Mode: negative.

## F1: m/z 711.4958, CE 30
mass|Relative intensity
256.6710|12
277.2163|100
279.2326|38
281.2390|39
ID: Likely formula C40H73O8P ([M-H]-, ion C40H72O8P-). Class: Glycerophospholipids. tR 10.0 min.
Peak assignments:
277.2163 C18H29O2-
279.2326 C18H31O2-

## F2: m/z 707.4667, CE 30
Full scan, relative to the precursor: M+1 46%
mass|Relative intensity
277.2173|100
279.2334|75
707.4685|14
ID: [M+Na-2H]- of C38H71O8P; probably CCCCCC=CCC=CCCCCCCCC(=O)OC(COC(=O)CCCCCCCCCCCCCCC)COP(=O)(O)OC or a near isomer. Class: Glycerophospholipids. This ion alone may not settle the call. tR 10.0 min.
Peak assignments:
277.2173 C18H29O2-
279.2334 C18H31O2-
707.4685 precursor

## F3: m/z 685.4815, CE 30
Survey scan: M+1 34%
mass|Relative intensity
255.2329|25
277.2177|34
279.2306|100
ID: Composition C38H70O8P-; not identified further. tR 10.0 min.

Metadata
Source: Ipomoea batatas
Mass spectrometer: Shimadzu LCMS-9030
Preparation in this study: Leaves ground in liquid nitrogen, extracted with 80% ice-cold methanol, sonicated, centrifuged, filtered (0.22 µm). Reversed-phase C18 UHPLC, Shimadzu LCMS-9030 qTOF, negative mode.
Sample metadata: strain: Bellevue; extract: 80% methanol; method: reversed-phase C18, negative mode, Shimadzu LCMS-9030 qTOF; material: leaves; chromatography: Reversed phase; Shim pack Velox C18 (100 x 2.1 mm, 2.7 um)
Data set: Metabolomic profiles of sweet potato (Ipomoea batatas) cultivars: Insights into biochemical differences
